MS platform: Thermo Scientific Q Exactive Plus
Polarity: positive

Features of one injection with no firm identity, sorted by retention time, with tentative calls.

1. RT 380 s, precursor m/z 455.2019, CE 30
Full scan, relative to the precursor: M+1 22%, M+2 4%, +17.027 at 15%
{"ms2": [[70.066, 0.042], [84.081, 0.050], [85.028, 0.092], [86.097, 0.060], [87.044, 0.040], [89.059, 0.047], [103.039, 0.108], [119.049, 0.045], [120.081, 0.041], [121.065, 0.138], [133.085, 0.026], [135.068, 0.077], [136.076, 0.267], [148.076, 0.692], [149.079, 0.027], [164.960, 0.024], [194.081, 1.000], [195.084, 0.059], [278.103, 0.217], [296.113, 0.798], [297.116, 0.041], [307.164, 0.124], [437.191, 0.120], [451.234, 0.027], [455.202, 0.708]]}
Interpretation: Precursor loses H2O to 437.191. Candidate ion formulas, none certain: C21H31N2O9+ (score 0.74, explains 94%). If right, neutral C21H30N2O9, [M+H]+. Assuming C21H31N2O9+: fragment formulas: 437.191 C21H29N2O8+, 307.164 C16H23N2O4+, 296.113 C14H18NO6+, 278.103 C14H16NO5+, 194.081 C10H12NO3+, 148.076 C9H10NO+, 136.076 C8H10NO+, 121.065 C8H9O+, 120.081 C8H10N+, 119.049 C8H7O+, 103.039 C4H7O3+, 89.059 C4H9O2+, 86.097 C5H12N+, 85.028 C4H5O2+, 84.081 C5H10N+, 70.066 C4H8N+. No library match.

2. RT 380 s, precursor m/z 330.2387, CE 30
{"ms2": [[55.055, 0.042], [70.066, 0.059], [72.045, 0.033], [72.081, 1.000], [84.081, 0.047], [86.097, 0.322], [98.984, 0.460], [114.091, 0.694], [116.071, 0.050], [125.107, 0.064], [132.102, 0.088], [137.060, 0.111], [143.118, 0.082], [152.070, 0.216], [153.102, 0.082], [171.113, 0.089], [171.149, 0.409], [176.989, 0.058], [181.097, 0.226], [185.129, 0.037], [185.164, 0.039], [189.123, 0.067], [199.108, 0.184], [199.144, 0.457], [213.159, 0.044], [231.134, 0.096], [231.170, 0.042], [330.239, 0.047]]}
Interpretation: Best ion formula, uncertain: C16H32N3O4+. The spectrum may be mixed.
Ranked candidates for C16H31N3O4 [M+H]+: Val-Val-Ile, CCC(C)C(NC(=O)C(NC(=O)C(N)C(C)C)C(C)C)C(=O)O: 19%; Val-Val-Leu, CC(C)CC(NC(=O)C(NC(=O)C(N)C(C)C)C(C)C)C(=O)O: 4%; not listed: 77%
Annotated peaks: m/z 330.239 C16H32N3O4+ precursor; m/z 231.170 C11H23N2O3+; m/z 231.134 C10H19N2O4+; m/z 213.159 C11H21N2O2+; m/z 199.144 C10H19N2O2+; m/z 199.108 C9H15N2O3+; m/z 189.123 C8H17N2O3+; m/z 181.097 C9H13N2O2+; m/z 171.149 C9H19N2O+; m/z 171.113 C8H15N2O2+; m/z 153.102 C8H13N2O+; m/z 152.070 C8H10NO2+; m/z 143.118 C7H15N2O+; m/z 137.060 C8H9O2+; m/z 132.102 C6H14NO2+; m/z 125.107 C7H13N2+; m/z 116.071 C5H10NO2+; m/z 114.091 C6H12NO+; m/z 86.097 C5H12N+; m/z 84.081 C5H10N+; m/z 72.081 C4H10N+; m/z 70.066 C4H8N+; m/z 55.055 C4H7+

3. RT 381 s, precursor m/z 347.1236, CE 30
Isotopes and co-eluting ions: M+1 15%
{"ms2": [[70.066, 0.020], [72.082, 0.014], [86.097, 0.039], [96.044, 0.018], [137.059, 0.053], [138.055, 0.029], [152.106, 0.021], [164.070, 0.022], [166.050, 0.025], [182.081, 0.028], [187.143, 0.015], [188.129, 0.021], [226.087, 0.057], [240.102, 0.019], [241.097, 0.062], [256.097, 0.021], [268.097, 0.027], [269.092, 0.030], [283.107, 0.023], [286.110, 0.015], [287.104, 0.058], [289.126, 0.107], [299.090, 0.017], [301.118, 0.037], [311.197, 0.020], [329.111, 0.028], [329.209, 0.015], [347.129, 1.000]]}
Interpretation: Precursor loses CH2O2 to 301.118, C2H4O2 to 287.104, CH2O2 + H2O to 283.107. Fragments with one fitting formula: 138.055 C7H8NO2+, 86.097 C5H12N+, 70.066 C4H8N+. Possible markers: 86.097 (leucine or isoleucine immonium), 70.066 (proline immonium). Formula: undetermined. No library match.

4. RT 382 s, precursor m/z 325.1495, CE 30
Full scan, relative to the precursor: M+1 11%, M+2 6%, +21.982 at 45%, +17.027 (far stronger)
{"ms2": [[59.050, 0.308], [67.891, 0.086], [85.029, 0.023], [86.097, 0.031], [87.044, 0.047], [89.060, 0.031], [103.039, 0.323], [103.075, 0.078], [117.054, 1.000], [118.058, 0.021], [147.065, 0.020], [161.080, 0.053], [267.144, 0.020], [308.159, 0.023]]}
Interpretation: Best ion formula, uncertain: C13H25O9+.
Annotated peaks: m/z 161.080 C7H13O4+; m/z 117.054 C5H9O3+; m/z 103.075 C5H11O2+; m/z 103.039 C4H7O3+; m/z 87.044 C4H7O2+; m/z 59.050 C3H7O+

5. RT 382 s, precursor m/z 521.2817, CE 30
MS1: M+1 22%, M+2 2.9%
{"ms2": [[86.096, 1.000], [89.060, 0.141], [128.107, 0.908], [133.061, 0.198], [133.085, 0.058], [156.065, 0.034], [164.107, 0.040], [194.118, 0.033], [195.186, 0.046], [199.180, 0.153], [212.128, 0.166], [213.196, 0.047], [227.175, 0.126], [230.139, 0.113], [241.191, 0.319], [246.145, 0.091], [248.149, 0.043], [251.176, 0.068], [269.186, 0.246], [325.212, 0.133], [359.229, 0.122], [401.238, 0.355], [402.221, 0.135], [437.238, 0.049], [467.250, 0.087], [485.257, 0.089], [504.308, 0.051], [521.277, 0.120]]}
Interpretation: Ion C22H41N4O10+, likely [M+H]+ of C22H40N4O10; structure open.
Annotated peaks: m/z 521.277 C22H41N4O10+ precursor; m/z 467.250 C22H35N4O7+; m/z 359.229 C16H31N4O5+; m/z 325.212 C17H29N2O4+; m/z 269.186 C14H25N2O3+; m/z 251.176 C14H23N2O2+; m/z 248.149 C11H22NO5+; m/z 246.145 C10H20N3O4+; m/z 241.191 C13H25N2O2+; m/z 230.139 C11H20NO4+; m/z 227.175 C12H23N2O2+; m/z 213.196 C12H25N2O+; m/z 212.128 C11H18NO3+; m/z 199.180 C11H23N2O+; m/z 195.186 C12H23N2+; m/z 164.107 C10H14NO+; m/z 133.061 C4H9N2O3+; m/z 128.107 C7H14NO+; m/z 89.060 C4H9O2+; m/z 86.096 C5H12N+

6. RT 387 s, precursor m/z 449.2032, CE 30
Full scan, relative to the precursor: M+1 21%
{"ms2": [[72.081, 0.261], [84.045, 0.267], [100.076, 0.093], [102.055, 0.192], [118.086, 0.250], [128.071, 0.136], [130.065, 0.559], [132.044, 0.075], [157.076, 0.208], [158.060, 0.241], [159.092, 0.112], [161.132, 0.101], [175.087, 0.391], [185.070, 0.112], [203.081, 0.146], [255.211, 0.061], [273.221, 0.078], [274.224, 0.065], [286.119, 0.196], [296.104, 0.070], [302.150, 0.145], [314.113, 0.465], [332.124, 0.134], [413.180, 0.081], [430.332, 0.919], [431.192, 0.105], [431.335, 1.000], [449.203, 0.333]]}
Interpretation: Best ion formula, uncertain: C21H29N4O7+.
Annotated peaks: m/z 449.203 C21H29N4O7+ precursor; m/z 431.192 C21H27N4O6+; m/z 413.180 C21H25N4O5+; m/z 332.124 C16H18N3O5+; m/z 314.113 C16H16N3O4+; m/z 302.150 C16H20N3O3+; m/z 286.119 C15H16N3O3+; m/z 273.221 C19H29O+; m/z 255.211 C19H27+; m/z 203.081 C11H11N2O2+; m/z 185.070 C11H9N2O+; m/z 175.087 C10H11N2O+; m/z 161.132 C12H17+; m/z 159.092 C10H11N2+; m/z 158.060 C10H8NO+; m/z 157.076 C10H9N2+; m/z 132.044 C8H6NO+; m/z 130.065 C9H8N+; m/z 128.071 C6H10NO2+; m/z 118.086 C5H12NO2+; m/z 102.055 C4H8NO2+; m/z 100.076 C5H10NO+; m/z 84.045 C4H6NO+; m/z 72.081 C4H10N+

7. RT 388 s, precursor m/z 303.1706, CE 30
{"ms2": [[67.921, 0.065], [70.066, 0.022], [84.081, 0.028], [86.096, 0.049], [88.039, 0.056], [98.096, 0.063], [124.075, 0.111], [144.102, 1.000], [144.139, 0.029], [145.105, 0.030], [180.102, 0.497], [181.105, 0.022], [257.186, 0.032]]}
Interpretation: Best ion formula, uncertain: C17H23N2O3+. The spectrum may be mixed.
Annotated peaks: m/z 180.102 C10H14NO2+; m/z 144.102 C7H14NO2+; m/z 124.075 C7H10NO+; m/z 98.096 C6H12N+; m/z 88.039 C3H6NO2+; m/z 86.096 C5H12N+

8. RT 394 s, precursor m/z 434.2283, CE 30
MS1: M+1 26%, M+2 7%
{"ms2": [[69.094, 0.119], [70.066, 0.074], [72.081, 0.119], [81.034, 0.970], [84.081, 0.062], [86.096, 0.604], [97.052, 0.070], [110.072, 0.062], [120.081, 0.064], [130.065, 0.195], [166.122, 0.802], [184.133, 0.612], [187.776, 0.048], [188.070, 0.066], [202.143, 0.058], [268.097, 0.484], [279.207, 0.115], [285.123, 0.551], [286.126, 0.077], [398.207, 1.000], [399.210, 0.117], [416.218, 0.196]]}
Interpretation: Precursor loses H2O to 416.218, 2 H2O to 398.207. Candidate ion formulas, none certain: C22H32N3O6+ (score 0.61, explains 81%). If right, neutral C22H31N3O6, [M+H]+. Assuming C22H32N3O6+: main product ions: 416.218 C22H30N3O5+, 398.207 C22H28N3O4+, 285.123 C16H17N2O3+, 279.207 C16H27N2O2+, 202.143 C10H20NO3+, 188.070 C11H10NO2+, 184.133 C10H18NO2+, 166.122 C10H16NO+, 130.065 C9H8N+, 120.081 C8H10N+, 110.072 C5H8N3+, 86.096 C5H12N+, 84.081 C5H10N+, 81.034 C5H5O+, 72.081 C4H10N+, 70.066 C4H8N+. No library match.
